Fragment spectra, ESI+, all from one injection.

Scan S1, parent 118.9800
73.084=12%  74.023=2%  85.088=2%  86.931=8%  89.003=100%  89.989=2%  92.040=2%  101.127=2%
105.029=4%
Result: Reads as inorganic or metal-containing ion. A better scan would help confirm this. (p = 0.78). Elutes at 10.4 min.

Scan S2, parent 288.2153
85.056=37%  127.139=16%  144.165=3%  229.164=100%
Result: Ion formula probably C15H30NO4+. A better scan would help confirm this. Some main peaks are unassigned, so the spectrum may be mixed. Elutes at 10.4 min.

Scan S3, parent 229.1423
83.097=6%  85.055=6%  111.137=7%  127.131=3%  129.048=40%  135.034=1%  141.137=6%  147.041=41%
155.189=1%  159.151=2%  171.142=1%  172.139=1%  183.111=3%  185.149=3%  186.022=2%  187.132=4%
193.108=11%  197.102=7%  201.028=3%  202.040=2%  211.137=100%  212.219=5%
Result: Ion formula probably C12H21O4+. A better scan would help confirm this. Some main peaks are unassigned, so the spectrum may be mixed. Elutes at 10.4 min.

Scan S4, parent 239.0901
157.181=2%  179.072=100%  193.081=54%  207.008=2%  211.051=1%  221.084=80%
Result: Ion C12H15O5+, likely [M+H]+ of C12H14O5; structure open. Some main peaks are unassigned, so the spectrum may be mixed. Elutes at 10.4 min.

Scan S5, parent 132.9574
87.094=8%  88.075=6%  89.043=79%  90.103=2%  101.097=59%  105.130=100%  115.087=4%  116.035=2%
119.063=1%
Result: Reads as inorganic or metal-containing ion. A better scan would help confirm this. (p = 0.64). Elutes at 10.4 min.

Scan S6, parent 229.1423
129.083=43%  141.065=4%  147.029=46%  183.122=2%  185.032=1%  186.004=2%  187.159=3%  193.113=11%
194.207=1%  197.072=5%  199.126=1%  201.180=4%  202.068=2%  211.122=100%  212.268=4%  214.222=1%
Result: Ion formula probably C12H21O4+. A better scan would help confirm this. Some main peaks are unassigned, so the spectrum may be mixed. Elutes at 10.4 min.

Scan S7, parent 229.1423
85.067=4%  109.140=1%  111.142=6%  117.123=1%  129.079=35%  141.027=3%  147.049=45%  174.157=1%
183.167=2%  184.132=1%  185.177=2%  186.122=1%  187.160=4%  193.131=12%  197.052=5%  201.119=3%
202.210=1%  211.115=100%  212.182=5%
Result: Composition C12H21O4+; not identified further. A better scan would help confirm this. Some main peaks are unassigned, so the spectrum may be mixed. Elutes at 10.4 min.

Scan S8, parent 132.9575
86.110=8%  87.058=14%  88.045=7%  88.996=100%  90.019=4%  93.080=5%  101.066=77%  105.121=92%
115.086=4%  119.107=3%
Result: Reads as inorganic or metal-containing ion. A better scan would help confirm this. (p = 0.65). Elutes at 10.4 min.

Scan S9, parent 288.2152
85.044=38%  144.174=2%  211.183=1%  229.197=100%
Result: Ion formula probably C15H30NO4+. A better scan would help confirm this. Some main peaks are unassigned, so the spectrum may be mixed. Elutes at 10.4 min.

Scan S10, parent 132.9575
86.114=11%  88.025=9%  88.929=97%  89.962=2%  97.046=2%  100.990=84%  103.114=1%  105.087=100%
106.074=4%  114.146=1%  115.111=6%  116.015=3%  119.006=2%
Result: Reads as inorganic or metal-containing ion. A better scan would help confirm this. (p = 0.61). Elutes at 10.4 min.

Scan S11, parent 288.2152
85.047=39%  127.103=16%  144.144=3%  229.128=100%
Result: Ion formula probably C15H30NO4+. A better scan would help confirm this. Some main peaks are unassigned, so the spectrum may be mixed. Elutes at 10.4 min.

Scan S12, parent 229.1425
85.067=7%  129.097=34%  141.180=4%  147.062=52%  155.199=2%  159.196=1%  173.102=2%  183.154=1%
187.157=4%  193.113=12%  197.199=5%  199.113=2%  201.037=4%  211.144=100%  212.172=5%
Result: Ion formula probably C12H21O4+. A better scan would help confirm this. Some main peaks are unassigned, so the spectrum may be mixed. Elutes at 10.4 min.

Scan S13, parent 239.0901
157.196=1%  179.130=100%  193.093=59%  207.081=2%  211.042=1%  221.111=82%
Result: Ion formula probably C12H15O5+. A better scan would help confirm this. Some main peaks are unassigned, so the spectrum may be mixed. Elutes at 10.4 min.

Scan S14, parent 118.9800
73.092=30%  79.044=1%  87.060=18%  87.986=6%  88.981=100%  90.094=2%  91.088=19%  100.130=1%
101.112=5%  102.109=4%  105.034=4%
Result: Reads as inorganic or metal-containing ion. A better scan would help confirm this. (p = 0.78). Elutes at 10.4 min.

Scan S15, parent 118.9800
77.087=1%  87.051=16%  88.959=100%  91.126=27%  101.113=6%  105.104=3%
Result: Reads as inorganic or metal-containing ion. A better scan would help confirm this. (p = 0.78). Elutes at 10.4 min.

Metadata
Organism or sample type: Homo sapiens
MS platform: LTQ Orbitrap Velos (Thermo Scientific)
Study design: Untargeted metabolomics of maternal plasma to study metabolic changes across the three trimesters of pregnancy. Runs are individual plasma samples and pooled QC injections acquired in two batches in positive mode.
Material: maternal plasma
Data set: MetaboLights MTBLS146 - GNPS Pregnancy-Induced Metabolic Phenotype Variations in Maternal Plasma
Tags: Homo sapiens
